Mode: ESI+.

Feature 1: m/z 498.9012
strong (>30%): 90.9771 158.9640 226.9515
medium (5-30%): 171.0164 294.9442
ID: Likely salt cluster ion: C7H3O10F6Na6+. Retention 7.7 min.

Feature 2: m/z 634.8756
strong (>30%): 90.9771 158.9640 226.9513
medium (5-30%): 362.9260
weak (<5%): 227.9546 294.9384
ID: Likely inorganic or metal-containing ion. Retention 7.8 min.

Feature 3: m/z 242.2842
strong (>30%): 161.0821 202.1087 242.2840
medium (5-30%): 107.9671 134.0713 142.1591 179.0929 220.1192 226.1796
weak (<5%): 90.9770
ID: Ion formula probably C16H36N+. Much of the strong signal is not assigned to this ion. Retention 7.6 min.

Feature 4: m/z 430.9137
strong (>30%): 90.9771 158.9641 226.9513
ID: Likely salt cluster ion: C6H6O12Na7+. Retention 7.7 min.

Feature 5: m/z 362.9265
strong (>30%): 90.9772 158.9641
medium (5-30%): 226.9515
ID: Likely salt cluster ion: C5H5O10Na6+. Retention 7.7 min.

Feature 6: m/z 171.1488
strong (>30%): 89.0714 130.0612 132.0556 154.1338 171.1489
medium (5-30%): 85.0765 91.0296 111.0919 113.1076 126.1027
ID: Ion formula probably C9H19N2O+. This scan alone may not settle the call. Retention 7.5 min.

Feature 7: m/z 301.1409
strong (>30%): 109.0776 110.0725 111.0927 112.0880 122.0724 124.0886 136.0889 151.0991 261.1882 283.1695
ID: Low-mass fragments fit 111.0927 C6H11N2+. Formula: undetermined. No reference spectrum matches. Retention 7.5 min.

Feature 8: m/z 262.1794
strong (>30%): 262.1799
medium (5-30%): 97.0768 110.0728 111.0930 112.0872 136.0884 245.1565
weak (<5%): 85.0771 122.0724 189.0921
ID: Ion formula probably C16H24NO2+. Retention 7.5 min.

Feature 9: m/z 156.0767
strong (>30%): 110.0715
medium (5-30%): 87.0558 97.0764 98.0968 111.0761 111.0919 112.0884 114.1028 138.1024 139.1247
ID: Tentatively histidine, NC(Cc1c[nH]cn1)C(=O)O (C6H9N3O2, [M+H]+). Retention 7.5 min.
Assigned peaks: 110.0715: C5H8N3+ (loss of CH2O2) | 97.0764: C5H9N2+ (loss of CHNO2) | 87.0558: C3H7N2O+ (loss of C3H3NO)
Structure candidates for C6H9N3O2 [M+H]+, most likely first: histidine, NC(Cc1c[nH]cn1)C(=O)O 0.54 | none of these 0.46

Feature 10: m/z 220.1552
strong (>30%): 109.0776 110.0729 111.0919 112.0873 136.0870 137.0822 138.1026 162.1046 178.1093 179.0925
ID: Ion formula C11H18N5+; adduct and structure open. This ion alone may not settle the call. Retention 7.6 min.

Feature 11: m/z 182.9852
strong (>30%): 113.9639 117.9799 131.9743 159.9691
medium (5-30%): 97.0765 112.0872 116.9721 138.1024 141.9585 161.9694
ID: Likely inorganic or metal-containing ion. Retention 7.5 min.

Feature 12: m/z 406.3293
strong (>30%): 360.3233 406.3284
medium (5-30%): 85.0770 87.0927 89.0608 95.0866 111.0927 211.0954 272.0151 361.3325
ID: Ion C23H45NNaO3+, likely [M+Na]+ of C23H45NO3; structure open. This scan alone may not settle the call. Retention 7.3 min.
Assigned peaks: 406.3284: C23H45NNaO3+ precursor | 360.3233: C22H43NNaO+ (loss of CH2O2) | 95.0866: C7H11+
Structure candidates for C23H45NO3 [M+Na]+, most likely first: Serinolamide A, CCCCCCCCCCCCCC=CCCC(=O)N(C)C(CO)COC 0.11 | 11-(dodecanoylamino)undecanoic acid, CCCCCCCCCCCC(=O)NCCCCCCCCCCC(=O)O 0.03 | none of these 0.86

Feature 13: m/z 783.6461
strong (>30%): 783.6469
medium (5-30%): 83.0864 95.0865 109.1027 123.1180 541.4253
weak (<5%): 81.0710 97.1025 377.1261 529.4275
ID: Ion formula probably C48H88NaO6+. Retention 7.5 min.
Assigned peaks: 783.6469: C48H88NaO6+ precursor | 541.4253: C33H58NaO4+ | 529.4275: C34H57O4+ | 123.1180: C9H15+ | 97.1025: C7H13+ | 95.0865: C7H11+ | 83.0864: C6H11+ | 81.0710: C6H9+

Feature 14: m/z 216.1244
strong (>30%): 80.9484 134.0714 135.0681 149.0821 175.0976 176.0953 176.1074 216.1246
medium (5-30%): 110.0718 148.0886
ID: Ion formula C11H14N5+; adduct and structure open. This scan alone may not settle the call. Retention 7.5 min.

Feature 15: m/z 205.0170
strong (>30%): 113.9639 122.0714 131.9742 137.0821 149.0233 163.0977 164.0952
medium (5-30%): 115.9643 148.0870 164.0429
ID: Likely iron adduct ion: FeC7H9N4+. This scan alone may not settle the call. Retention 7.5 min.

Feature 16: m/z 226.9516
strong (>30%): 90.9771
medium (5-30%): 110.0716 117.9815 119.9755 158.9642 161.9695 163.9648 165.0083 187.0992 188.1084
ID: Likely salt cluster ion: C3HO4F3Na3+. This scan alone may not settle the call. Retention 7.4 min.

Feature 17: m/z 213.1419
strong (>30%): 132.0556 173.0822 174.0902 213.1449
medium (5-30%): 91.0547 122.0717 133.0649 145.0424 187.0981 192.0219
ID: Formula: undetermined. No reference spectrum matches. Retention 7.6 min.

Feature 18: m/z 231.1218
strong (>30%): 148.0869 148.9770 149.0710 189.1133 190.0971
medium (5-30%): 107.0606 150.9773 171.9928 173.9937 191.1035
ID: Low-mass fragments fit 148.0869 C8H10N3+, 107.0606 C6H7N2+. Formula: undetermined. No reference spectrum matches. Retention 7.7 min.

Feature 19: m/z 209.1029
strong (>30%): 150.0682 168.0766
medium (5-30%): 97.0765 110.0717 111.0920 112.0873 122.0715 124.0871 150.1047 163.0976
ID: Ion formula probably C9H13N4O2+. This scan alone may not settle the call. Retention 7.4 min.
Assigned peaks: 168.0766: C7H10N3O2+ (loss of C2H3N) | 163.0976: C8H11N4+ (loss of CH2O2) | 124.0871: C6H10N3+ (loss of C3H3NO2) | 122.0715: C6H8N3+ (loss of C3H5NO2) | 112.0873: C5H10N3+ (loss of C4H3NO2) | 111.0920: C6H11N2+ (loss of C3H2N2O2) | 110.0717: C5H8N3+ (loss of C4H5NO2) | 97.0765: C5H9N2+ (loss of C4H4N2O2)

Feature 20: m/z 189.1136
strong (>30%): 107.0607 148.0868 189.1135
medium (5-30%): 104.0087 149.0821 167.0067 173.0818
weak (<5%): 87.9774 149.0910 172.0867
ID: Ion formula probably C10H13N4+. Retention 7.7 min.
Assigned peaks: 189.1135: C10H13N4+ precursor | 172.0867: C10H10N3+ (loss of NH3) | 149.0821: C7H9N4+ (loss of C3H4) | 148.0868: C8H10N3+ (loss of C2H3N) | 107.0607: C6H7N2+ (loss of C4H6N2)

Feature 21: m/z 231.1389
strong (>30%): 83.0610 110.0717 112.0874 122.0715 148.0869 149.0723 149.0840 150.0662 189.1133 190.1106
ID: Low-mass fragments fit 112.0874 C5H10N3+, 110.0717 C5H8N3+, 83.0610 C4H7N2+. Often a marker: 110.0717 (histidine immonium); isomers are possible. Formula: undetermined. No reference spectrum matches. Retention 7.7 min.

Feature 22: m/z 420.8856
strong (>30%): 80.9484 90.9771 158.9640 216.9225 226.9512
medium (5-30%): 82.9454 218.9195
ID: Likely inorganic or metal-containing ion. Retention 7.7 min.

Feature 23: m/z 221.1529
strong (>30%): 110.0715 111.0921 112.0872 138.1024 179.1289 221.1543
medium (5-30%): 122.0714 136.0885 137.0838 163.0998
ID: Low-mass fragments fit 122.0714 C6H8N3+, 112.0872 C5H10N3+, 110.0715 C5H8N3+. Often a marker: 110.0715 (histidine immonium); isomers are possible. Formula: undetermined. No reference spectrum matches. Retention 7.5 min.

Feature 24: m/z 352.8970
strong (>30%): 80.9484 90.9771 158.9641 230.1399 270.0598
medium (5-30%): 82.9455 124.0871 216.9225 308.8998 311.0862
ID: Likely salt cluster ion: C4H4O8ClNa6+. Retention 7.8 min.

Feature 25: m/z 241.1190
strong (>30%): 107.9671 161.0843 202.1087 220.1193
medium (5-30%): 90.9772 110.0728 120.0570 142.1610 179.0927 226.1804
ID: Formula: undetermined. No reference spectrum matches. Retention 7.7 min.

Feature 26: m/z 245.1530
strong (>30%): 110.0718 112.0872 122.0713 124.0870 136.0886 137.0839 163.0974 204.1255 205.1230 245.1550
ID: Ion formula probably C16H21O2+. This ion alone may not settle the call. Retention 7.6 min.

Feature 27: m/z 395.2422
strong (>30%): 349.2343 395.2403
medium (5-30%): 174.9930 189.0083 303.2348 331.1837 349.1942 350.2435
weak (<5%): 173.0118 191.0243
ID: Ion formula probably C20H36NaO6+. This scan alone may not settle the call. Retention 7.3 min.

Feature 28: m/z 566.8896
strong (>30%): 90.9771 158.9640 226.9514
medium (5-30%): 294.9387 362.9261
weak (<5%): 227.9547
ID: Likely inorganic or metal-containing ion. Retention 7.7 min.

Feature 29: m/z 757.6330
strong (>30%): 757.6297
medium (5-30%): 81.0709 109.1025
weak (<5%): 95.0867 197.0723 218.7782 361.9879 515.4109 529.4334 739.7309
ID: Low-mass fragments fit 81.0709 C6H9+. Formula: undetermined. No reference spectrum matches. Retention 7.6 min.

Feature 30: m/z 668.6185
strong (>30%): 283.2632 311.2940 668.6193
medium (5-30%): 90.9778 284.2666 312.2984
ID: Ion formula probably C41H82NO5+. This spectrum alone may not be enough to confirm it. Retention 7.7 min.

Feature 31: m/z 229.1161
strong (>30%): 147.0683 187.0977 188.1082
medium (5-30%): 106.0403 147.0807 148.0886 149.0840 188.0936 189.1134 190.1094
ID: Low-mass fragments fit 106.0403 C5H4N3+. Formula: undetermined. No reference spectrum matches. Retention 7.4 min.

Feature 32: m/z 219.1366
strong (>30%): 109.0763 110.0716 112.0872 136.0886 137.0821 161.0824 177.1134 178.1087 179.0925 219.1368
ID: Ion formula C10H15N6+; adduct and structure open. Retention 7.4 min.
Assigned peaks: 219.1368: C10H15N6+ precursor | 178.1087: C8H12N5+ (loss of C2H3N) | 161.0824: C8H9N4+ (loss of C2H6N2) | 137.0821: C6H9N4+ (loss of C4H6N2) | 112.0872: C5H10N3+ (loss of C5H5N3) | 110.0716: C5H8N3+ (loss of C5H7N3) | 109.0763: C6H9N2+ (loss of C4H6N4)

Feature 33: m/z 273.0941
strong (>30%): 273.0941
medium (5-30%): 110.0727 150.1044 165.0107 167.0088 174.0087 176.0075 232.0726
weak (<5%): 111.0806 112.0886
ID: Formula: undetermined. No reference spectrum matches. Retention 7.6 min.

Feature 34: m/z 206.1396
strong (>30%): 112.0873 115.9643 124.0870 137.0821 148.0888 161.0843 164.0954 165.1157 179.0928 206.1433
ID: Low-mass fragments fit 124.0870 C6H10N3+, 112.0873 C5H10N3+. Formula: undetermined. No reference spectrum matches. Retention 7.3 min.

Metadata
Listed for the study as a whole: Homo sapiens, environmental samples
Acquired on: Orbitrap (Q-Exactive)
Study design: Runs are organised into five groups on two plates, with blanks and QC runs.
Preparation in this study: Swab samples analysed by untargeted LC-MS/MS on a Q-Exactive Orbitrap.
Material: swab
Accession: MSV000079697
